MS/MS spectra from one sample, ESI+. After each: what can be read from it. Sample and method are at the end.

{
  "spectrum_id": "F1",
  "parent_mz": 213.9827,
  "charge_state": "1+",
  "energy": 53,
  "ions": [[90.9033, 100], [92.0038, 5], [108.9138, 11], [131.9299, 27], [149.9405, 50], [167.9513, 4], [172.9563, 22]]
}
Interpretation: Likely inorganic or metal-containing ion. Retention time: 2.4 min.

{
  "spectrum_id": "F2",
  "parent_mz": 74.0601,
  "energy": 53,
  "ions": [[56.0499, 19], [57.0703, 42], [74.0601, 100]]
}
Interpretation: Best ion formula, uncertain: C3H8NO+. The spectrum may be mixed. Retention time: 2.3 min.

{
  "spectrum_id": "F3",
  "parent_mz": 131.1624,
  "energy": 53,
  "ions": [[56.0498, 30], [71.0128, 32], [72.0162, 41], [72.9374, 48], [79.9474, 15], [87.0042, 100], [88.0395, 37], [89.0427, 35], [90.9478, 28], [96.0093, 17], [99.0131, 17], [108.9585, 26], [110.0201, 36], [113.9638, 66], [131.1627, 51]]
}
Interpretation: Ion formula C8H20N+; adduct and structure open. What was isolated is the M+1 isotope of that ion. The spectrum may be mixed. Retention time: 2.2 min.

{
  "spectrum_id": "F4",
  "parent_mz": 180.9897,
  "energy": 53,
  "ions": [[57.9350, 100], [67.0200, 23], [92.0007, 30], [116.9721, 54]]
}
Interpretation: Likely inorganic or metal-containing ion. Retention time: 1.7 min.

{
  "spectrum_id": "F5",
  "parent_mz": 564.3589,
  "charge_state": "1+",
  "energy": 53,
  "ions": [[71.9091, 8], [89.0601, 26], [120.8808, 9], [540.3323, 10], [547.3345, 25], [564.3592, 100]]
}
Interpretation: Tentatively dodecaethylene glycol, OCCOCCOCCOCCOCCOCCOCCOCCOCCOCCOCCOCCO (C24H50O13, [M+NH4]+). Retention time: 2.0 min.
Assigned peaks: 89.0601 C4H9O2+; 547.3345 C24H51O13+; 564.3592 precursor
Ranked candidates for C24H50O13 [M+NH4]+: dodecaethylene glycol, OCCOCCOCCOCCOCCOCCOCCOCCOCCOCCOCCOCCO 59%; none of these 41%

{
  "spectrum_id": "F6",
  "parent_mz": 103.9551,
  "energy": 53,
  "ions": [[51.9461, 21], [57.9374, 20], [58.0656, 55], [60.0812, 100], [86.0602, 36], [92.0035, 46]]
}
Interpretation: Unknown. Retention time: 2.4 min.

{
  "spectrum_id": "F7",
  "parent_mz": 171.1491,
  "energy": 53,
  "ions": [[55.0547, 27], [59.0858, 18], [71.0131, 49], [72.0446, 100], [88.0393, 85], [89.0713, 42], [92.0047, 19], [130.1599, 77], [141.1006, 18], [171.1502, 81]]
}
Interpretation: Best ion formula, uncertain: C9H19N2O+. The call may need more than this one scan. Retention time: 1.8 min.

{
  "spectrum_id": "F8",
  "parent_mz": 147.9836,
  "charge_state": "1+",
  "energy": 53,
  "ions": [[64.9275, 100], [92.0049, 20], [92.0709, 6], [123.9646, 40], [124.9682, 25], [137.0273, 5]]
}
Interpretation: Likely inorganic or metal-containing ion. Retention time: 1.7 min.

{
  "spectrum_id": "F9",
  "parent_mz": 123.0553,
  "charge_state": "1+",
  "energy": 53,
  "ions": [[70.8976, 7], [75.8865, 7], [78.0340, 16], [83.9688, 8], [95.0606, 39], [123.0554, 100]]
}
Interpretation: C6H7N2O+; most likely C6H6N2O as [M+H]+. No structure assigned. Retention time: 1.7 min.
Assigned peaks: 78.0340 C5H4N+; 95.0606 C5H7N2+; 123.0554 precursor

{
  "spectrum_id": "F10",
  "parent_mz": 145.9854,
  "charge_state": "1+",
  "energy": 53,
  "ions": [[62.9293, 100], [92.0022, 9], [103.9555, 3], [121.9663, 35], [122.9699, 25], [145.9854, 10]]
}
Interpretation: Likely inorganic or metal-containing ion. Retention time: 2.4 min.

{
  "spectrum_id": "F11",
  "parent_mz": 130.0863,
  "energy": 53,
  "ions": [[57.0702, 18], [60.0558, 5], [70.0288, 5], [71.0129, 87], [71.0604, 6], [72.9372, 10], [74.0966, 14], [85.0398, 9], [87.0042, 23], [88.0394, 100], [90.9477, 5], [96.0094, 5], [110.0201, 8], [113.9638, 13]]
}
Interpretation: Best ion formula, uncertain: C6H12NO2+. The call may need more than this one scan. The spectrum may be mixed. Retention time: 2.3 min.
Assigned peaks: 57.0702 C4H9+; 70.0288 C3H4NO+; 71.0129 C3H3O2+; 74.0966 C4H12N+; 88.0394 C3H6NO2+

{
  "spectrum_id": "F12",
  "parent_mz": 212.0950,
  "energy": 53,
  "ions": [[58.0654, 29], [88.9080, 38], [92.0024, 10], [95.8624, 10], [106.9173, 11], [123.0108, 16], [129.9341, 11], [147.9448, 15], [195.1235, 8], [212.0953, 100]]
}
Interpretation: Ion formula C7H18NO4S+; adduct and structure open. Retention time: 1.8 min.

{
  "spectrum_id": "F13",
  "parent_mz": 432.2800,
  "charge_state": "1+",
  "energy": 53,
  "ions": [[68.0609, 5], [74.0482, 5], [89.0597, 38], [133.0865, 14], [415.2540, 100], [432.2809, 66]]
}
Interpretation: Tentatively Nonaethylene glycol, OCCOCCOCCOCCOCCOCCOCCOCCOCCO (C18H38O10, [M+NH4]+). The call may need more than this one scan. Retention time: 2.4 min.
Assigned peaks: 89.0597 C4H9O2+; 133.0865 C6H13O3+; 415.2540 C18H39O10+; 432.2809 precursor
Ranked candidates for C18H38O10 [M+NH4]+: Nonaethylene glycol, OCCOCCOCCOCCOCCOCCOCCOCCOCCO 52%; none of these 48%

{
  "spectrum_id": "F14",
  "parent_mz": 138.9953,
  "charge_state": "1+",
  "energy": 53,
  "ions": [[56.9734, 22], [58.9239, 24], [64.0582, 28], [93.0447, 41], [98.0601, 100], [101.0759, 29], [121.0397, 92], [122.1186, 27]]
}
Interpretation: Not annotated. Retention time: 2.1 min.

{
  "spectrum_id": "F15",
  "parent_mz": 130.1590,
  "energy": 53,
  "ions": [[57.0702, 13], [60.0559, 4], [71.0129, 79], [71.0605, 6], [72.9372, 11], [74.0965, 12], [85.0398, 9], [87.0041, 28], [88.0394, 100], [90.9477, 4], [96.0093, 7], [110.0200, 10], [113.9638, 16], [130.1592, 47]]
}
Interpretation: Ion formula C8H20N+; adduct and structure open. Some main peaks are unassigned, so the spectrum may be mixed. The spectrum may be mixed. Retention time: 2.3 min.

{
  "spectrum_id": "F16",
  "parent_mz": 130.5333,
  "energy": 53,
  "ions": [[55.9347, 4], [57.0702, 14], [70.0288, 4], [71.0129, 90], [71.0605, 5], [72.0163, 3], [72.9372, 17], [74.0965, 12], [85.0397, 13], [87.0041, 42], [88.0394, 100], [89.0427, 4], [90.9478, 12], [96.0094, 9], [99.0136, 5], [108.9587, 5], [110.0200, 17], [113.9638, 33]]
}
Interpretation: Not annotated. The spectrum may be mixed. Retention time: 1.8 min.

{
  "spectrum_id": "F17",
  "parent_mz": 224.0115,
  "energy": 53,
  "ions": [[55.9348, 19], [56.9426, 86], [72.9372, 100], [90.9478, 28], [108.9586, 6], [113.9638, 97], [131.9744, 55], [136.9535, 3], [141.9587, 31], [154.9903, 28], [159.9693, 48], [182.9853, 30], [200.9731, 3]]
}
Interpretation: Likely inorganic or metal-containing ion. Retention time: 2.4 min.

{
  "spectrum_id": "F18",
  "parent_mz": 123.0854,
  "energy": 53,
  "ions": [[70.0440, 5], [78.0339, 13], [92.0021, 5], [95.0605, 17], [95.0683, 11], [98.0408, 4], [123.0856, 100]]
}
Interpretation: No annotation. The spectrum may be mixed. Retention time: 2.0 min.

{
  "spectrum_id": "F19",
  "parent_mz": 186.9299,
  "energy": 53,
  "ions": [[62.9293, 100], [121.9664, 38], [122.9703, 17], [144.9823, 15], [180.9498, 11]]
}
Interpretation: Likely inorganic or metal-containing ion. Retention time: 2.4 min.

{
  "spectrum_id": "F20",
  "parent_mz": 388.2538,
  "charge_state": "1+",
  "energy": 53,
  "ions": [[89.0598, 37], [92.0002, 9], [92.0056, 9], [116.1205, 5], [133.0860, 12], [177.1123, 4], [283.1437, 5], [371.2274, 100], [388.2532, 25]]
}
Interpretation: Tentatively Octaethylene glycol, OCCOCCOCCOCCOCCOCCOCCOCCO (C16H34O9, [M+NH4]+). Likely class: Organooxygen compounds. Retention time: 2.3 min.
Assigned peaks: 89.0598 C4H9O2+; 133.0860 C6H13O3+; 177.1123 C8H17O4+; 371.2274 C16H35O9+; 388.2532 precursor
Ranked candidates for C16H34O9 [M+NH4]+: Octaethylene glycol, OCCOCCOCCOCCOCCOCCOCCOCCO 54%; none of these 46%

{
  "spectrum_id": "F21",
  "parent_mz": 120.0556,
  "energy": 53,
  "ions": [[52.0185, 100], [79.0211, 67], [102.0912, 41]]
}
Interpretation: Best ion formula, uncertain: C6H6N3+. Retention time: 1.8 min.

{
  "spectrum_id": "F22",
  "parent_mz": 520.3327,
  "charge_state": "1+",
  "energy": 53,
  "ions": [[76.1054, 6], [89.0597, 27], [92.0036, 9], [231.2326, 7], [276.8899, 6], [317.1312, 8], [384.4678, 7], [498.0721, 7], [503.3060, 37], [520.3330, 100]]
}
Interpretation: Precursor loses NH3 to 503.3060. Retention time: 2.1 min.

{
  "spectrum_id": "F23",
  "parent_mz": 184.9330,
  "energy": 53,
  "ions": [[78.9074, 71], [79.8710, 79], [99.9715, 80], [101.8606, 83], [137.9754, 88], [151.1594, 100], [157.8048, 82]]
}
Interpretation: Likely inorganic or metal-containing ion. Retention time: 1.7 min.

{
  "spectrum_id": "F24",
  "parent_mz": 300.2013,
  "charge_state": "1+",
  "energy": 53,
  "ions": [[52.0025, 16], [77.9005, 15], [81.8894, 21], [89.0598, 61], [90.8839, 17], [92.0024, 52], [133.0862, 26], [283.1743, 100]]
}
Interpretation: Best ion formula, uncertain: C12H30NO7+. The call may need more than this one scan. Retention time: 1.9 min.

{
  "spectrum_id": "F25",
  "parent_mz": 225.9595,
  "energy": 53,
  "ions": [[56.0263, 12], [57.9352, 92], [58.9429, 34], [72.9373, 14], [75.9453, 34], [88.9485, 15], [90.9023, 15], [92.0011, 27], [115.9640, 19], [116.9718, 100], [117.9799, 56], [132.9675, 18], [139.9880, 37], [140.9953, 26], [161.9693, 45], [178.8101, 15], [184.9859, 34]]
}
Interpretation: Likely inorganic or metal-containing ion. Retention time: 1.7 min.

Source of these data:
Instrument: Thermo Q Exactive Orbitrap
Run type: blank
Title: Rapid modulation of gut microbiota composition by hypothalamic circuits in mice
